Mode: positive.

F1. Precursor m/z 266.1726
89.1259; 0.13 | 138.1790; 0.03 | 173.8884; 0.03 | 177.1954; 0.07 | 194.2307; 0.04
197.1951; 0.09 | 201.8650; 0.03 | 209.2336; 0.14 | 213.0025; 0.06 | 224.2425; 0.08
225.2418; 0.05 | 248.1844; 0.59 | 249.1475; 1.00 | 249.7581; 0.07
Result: Ion C13H25NNaO3+, likely [M+Na]+ of C13H25NO3; structure open. This ion alone may not settle the call. (p = 0.74). Elutes at 244 s.

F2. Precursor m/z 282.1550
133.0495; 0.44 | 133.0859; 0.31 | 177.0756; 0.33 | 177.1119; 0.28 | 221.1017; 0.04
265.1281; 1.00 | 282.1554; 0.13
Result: Assigned ions: 265.1281 C11H21O7+, 133.0495 C5H9O4+. Tentatively 1,3,6,9,12,15-hexaoxacycloheptadecan-2-one, O=C1OCCOCCOCCOCCOCCO1 (C11H20O7, [M+NH4]+). Class: Organic carbonic acids and derivatives. (p = 0.69). Elutes at 246 s.
Ranked candidates for C11H20O7 [M+NH4]+: 1,3,6,9,12,15-hexaoxacycloheptadecan-2-one, O=C1OCCOCCOCCOCCOCCO1 69%; 1,3,6,9,12,15-hexaoxacycloheptadecan-4-one, O=C1COCCOCCOCCOCCOCO1 3%; not listed 28%

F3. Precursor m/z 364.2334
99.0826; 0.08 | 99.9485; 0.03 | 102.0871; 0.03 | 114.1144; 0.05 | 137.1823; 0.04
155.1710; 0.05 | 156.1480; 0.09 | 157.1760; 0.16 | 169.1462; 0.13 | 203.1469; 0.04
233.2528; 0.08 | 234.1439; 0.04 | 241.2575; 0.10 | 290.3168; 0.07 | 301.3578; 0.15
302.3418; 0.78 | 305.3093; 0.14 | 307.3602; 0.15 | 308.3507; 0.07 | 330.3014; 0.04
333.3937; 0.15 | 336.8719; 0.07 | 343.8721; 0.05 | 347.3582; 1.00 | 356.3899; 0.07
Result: Tentative composition C17H34NO7+. A better scan would help confirm this. Some main peaks are unassigned, so the spectrum may be mixed. Elutes at 247 s.

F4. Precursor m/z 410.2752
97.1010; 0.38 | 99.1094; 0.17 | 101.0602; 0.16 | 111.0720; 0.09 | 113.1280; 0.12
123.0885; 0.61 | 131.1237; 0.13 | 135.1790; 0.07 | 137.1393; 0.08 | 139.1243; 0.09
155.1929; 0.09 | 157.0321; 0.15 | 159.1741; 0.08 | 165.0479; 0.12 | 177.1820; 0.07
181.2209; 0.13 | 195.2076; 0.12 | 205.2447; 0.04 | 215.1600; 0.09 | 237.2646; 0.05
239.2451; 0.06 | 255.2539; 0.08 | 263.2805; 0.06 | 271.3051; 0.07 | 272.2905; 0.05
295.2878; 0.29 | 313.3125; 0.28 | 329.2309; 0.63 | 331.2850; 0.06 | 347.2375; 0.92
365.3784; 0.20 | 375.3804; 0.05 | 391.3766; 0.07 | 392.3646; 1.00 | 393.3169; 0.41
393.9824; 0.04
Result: Tentative composition C19H40NO8+. A better scan would help confirm this. Some main peaks are unassigned, so the spectrum may be mixed. Elutes at 248 s.

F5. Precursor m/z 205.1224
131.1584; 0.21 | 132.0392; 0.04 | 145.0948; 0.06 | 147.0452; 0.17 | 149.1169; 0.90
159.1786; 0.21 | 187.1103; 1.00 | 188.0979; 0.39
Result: Ion C13H17O2+, likely [M+H]+ of C13H16O2; structure open. Elutes at 248 s.

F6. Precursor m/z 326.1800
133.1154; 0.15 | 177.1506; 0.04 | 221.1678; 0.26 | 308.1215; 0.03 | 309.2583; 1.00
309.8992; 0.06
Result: The ion is C13H28NO8+. A better scan would help confirm this. Some main peaks are unassigned, so the spectrum may be mixed. Elutes at 250 s.

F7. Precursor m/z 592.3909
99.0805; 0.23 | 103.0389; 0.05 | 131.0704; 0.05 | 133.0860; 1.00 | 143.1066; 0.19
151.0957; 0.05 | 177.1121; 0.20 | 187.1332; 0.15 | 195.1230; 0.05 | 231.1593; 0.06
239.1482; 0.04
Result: Fragments: 177.1121 C8H17O4+, 143.1066 C8H15O2+, 133.0860 C6H13O3+, 99.0805 C6H11O+. Tentative composition C26H58NO13+. (p = 0.62). Elutes at 251 s.
Ranked candidates for C26H54O13 [M+NH4]+: OCCOCCOCCOCCOCCOCCCCOCCOCCOCCOCCOCCOCCO 15%; not listed 85%

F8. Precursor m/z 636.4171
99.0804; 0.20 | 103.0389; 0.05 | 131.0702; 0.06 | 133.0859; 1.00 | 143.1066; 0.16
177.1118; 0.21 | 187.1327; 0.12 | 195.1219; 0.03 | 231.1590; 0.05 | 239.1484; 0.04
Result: Tentative composition C28H62NO14+. (p = 0.64). Elutes at 251 s.
Ranked candidates for C28H58O14 [M+NH4]+: OCCOCCOCCOCCOCCOCCOCCCCOCCOCCOCCOCCOCCOCCO (in silico) 8%; OCCOCCOCCOCCOCCOCCCCOCCOCCOCCOCCOCCOCCOCCO (in silico) 3%; not listed 89%

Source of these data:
Sample origin: Homo sapiens
Mass spectrometer: LTQ Orbitrap Velos
Sample metadata: treatment: mock infection; method: lipidomics LC-MS/MS positive mode, HSS T3 column, LTQ Orbitrap Velos; time: 12 h; material: primary human airway epithelial cells
Data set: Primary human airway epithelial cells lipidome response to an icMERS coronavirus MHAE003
